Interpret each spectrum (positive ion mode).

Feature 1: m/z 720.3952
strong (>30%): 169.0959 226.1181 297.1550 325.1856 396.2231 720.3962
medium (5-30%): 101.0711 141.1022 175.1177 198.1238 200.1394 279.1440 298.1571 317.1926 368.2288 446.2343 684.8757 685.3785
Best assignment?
By mass alone: 141.1022 C7H13N2O+, 101.0711 C4H9N2O+. RT = 3.8 min

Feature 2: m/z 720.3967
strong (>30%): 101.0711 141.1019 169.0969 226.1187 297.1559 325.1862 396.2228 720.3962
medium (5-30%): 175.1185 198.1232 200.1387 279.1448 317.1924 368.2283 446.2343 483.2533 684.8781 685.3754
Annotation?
By mass alone: 101.0711 C4H9N2O+. RT = 3.8 min

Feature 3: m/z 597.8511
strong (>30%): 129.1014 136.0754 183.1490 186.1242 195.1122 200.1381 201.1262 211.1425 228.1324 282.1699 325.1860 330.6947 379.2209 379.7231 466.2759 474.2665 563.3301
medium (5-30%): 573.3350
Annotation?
Unknown. RT = 3.8 min

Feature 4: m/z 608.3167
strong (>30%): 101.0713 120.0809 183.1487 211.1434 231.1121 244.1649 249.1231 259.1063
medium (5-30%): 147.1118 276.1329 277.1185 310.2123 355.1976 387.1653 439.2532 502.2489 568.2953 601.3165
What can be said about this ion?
By mass alone: 147.1118 C6H15N2O2+, 101.0713 C4H9N2O+. RT = 3.9 min

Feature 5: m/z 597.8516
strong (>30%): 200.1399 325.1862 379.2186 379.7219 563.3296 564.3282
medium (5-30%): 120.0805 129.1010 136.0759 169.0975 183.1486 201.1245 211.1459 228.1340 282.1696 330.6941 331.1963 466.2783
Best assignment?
By mass alone: 136.0759 C8H10NO+. Often a marker: 136.0759 (tyrosine immonium); isomers are possible. RT = 3.9 min

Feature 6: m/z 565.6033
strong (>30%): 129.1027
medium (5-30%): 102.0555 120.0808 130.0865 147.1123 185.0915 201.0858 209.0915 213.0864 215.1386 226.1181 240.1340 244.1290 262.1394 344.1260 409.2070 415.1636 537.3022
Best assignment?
By mass alone: 147.1123 C6H15N2O2+, 130.0865 C6H12NO2+, 102.0555 C4H8NO2+. RT = 3.9 min

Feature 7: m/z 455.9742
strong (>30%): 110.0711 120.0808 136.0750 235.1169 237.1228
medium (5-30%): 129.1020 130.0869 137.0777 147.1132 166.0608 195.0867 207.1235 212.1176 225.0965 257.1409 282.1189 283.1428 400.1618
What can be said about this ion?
By mass alone: 130.0869 C6H12NO2+. RT = 3.9 min

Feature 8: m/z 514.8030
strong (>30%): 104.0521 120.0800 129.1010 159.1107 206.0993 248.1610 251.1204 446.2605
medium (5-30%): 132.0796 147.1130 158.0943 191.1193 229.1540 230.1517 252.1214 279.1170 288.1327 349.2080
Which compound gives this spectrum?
By mass alone: 132.0796 C9H10N+. RT = 3.9 min

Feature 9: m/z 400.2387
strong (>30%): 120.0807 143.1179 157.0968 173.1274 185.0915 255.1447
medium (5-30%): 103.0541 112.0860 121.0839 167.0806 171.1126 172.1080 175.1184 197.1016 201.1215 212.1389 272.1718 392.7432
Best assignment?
By mass alone: 143.1179 C7H15N2O+, 112.0860 C5H10N3+, 103.0541 C8H7+. RT = 3.9 min

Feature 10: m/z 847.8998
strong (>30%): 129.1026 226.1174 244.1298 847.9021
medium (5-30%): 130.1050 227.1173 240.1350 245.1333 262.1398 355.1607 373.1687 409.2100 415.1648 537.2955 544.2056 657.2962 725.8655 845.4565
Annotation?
Unassigned. RT = 3.9 min

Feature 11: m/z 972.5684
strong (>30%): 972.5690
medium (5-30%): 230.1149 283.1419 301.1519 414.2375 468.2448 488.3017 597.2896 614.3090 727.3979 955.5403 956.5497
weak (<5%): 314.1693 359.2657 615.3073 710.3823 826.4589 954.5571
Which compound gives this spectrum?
Neutral losses: NH3 to 955.5403, H2O to 954.5571. RT = 4.0 min

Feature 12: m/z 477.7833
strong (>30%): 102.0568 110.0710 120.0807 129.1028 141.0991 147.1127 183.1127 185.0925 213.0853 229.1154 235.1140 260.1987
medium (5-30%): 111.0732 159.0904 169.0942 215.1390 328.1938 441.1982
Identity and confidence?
By mass alone: 147.1127 C6H15N2O2+. RT = 4.0 min

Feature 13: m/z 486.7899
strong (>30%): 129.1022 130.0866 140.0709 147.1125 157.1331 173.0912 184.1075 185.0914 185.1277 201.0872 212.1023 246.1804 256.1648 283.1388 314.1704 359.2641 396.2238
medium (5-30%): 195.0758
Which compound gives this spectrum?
By mass alone: 173.0912 C7H13N2O3+, 147.1125 C6H15N2O2+, 140.0709 C7H10NO2+, 130.0866 C6H12NO2+. RT = 4.0 min

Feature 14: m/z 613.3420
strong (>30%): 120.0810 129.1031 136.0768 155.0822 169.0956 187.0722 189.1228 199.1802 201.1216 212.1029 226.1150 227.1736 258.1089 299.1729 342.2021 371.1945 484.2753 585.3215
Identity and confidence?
Not annotated. RT = 4.0 min

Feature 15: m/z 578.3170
strong (>30%): 120.0808 173.0929 233.1633 243.1334 [C11H19N2O4+] 261.1574 390.2008 [C20H28N3O5+]
medium (5-30%): 110.0706 [C5H8N3+] 118.0841 129.1021 143.1180 [C7H15N2O+] 159.0910 [C10H11N2+] 186.0849 189.1244 201.0881 [C11H11N3O+•] 234.1643 300.1544 [C13H22N3O5+] 314.1638 [C21H20N3+] 318.1661 [C13H24N3O6+]
Identity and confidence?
C28H44N5O8+; most likely C28H43N5O8 as [M+H]+. No structure assigned. Class: Carboxylic acids and derivatives. (p = 0.84). RT = 4.0 min.
Possible structures for C28H43N5O8 [M+H]+ (probability): CCC(C)C(NC(=O)C(N)Cc1ccccc1)C(=O)NC(CCC(=O)O)C(=O)NC(C)C(=O)NC(C(=O)O)C(C)C (in silico): 8% | CC(C)CC(NC(=O)C(N)Cc1ccccc1)C(=O)NC(CCC(=O)O)C(=O)NC(C)C(=O)NC(C(=O)O)C(C)C (in silico): 5% | something else: 87%

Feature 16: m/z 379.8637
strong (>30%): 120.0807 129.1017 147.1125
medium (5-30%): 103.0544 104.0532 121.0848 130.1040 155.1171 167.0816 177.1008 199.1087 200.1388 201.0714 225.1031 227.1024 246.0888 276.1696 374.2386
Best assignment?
By mass alone: 147.1125 C6H15N2O2+, 103.0544 C8H7+. RT = 4.1 min

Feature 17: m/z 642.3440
strong (>30%): 136.0760 [C8H10NO+] 141.1000 161.0914 [C6H13N2O3+] 169.1324 [C9H17N2O+] 173.0912 [C7H13N2O3+] 199.1065 [C9H15N2O3+] 201.1224 [C9H17N2O3+] 215.1396 [C10H19N2O3+] 217.0953 226.1169 229.1198 [C11H13N6+] 239.1175 [C15H15N2O+] 246.1564 [C9H20N5O3+] 325.1862 368.2329 [C22H30N3O2+] 396.2214 439.2430 [C22H35N2O7+] 584.3012 [C25H42N7O9+ (loss of C3H6O)]
Which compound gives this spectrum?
Tentative composition C28H48N7O10+. The call may need more than this one scan. (p = 0.56). RT = 4.1 min

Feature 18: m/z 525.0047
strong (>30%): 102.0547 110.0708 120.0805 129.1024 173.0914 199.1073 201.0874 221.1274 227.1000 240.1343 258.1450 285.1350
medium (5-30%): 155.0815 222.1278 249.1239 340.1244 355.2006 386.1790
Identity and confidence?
By mass alone: 173.0914 C7H13N2O3+, 110.0708 C5H8N3+, 102.0547 C4H8NO2+. Often a marker: 110.0708 (histidine immonium); isomers are possible. RT = 4.2 min

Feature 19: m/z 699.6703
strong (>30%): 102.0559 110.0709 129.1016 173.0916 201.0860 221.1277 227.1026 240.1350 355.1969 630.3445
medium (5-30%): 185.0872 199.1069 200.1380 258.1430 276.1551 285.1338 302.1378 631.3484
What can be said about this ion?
By mass alone: 173.0916 C7H13N2O3+, 110.0709 C5H8N3+. Often a marker: 110.0709 (histidine immonium); isomers are possible. RT = 4.2 min

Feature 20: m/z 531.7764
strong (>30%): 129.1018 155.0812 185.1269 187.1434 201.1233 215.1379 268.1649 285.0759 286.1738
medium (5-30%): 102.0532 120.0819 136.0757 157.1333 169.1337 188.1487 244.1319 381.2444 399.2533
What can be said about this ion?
By mass alone: 169.1337 C9H17N2O+, 157.1333 C8H17N2O+, 136.0757 C8H10NO+. Often a marker: 136.0757 (tyrosine immonium); isomers are possible. RT = 4.2 min

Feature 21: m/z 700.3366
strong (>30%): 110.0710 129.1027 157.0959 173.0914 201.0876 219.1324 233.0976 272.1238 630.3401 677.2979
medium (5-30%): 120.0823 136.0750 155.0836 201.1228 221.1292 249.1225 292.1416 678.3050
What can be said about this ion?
By mass alone: 173.0914 C7H13N2O3+, 110.0710 C5H8N3+. Often a marker: 110.0710 (histidine immonium); isomers are possible. RT = 4.2 min

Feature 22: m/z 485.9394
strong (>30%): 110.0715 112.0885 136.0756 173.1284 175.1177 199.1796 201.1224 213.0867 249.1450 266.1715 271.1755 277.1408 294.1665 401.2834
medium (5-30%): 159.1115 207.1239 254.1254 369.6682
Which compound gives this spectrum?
By mass alone: 136.0756 C8H10NO+. Often a marker: 136.0756 (tyrosine immonium); isomers are possible. RT = 4.3 min

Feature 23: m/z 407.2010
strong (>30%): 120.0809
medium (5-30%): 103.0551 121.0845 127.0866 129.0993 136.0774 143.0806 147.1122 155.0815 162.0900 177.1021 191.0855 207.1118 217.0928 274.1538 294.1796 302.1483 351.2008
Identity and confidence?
By mass alone: 147.1122 C6H15N2O2+, 143.0806 C6H11N2O2+, 127.0866 C6H11N2O+. RT = 4.3 min

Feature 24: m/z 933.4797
strong (>30%): 933.4794 [precursor]
medium (5-30%): 144.0635 199.1187 [C8H15N4O2+] 201.1189 203.0621 212.1093 227.1023 229.1216 [C15H17O2+] 245.0930 [C13H13N2O3+] 257.1282 [C15H17N2O2+] 399.1988 427.1971 498.2419 774.8881 930.4256 931.1490 931.4930
weak (<5%): 653.3493
Identity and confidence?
Tentative composition C46H65N10O11+. Another ion of the same compound would help confirm this. (p = 0.68). RT = 4.3 min

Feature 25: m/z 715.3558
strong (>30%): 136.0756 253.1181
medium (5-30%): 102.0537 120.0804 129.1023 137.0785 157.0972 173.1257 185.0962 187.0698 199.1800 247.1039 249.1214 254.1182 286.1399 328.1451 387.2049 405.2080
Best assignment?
By mass alone: 136.0756 C8H10NO+. Often a marker: 136.0756 (tyrosine immonium); isomers are possible. RT = 4.3 min

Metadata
Organism: Mus musculus
MS platform: maXis
Preparation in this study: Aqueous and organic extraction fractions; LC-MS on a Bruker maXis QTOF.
Extract: aqueous
Dataset: Mouse dataset
Keywords: Mouse
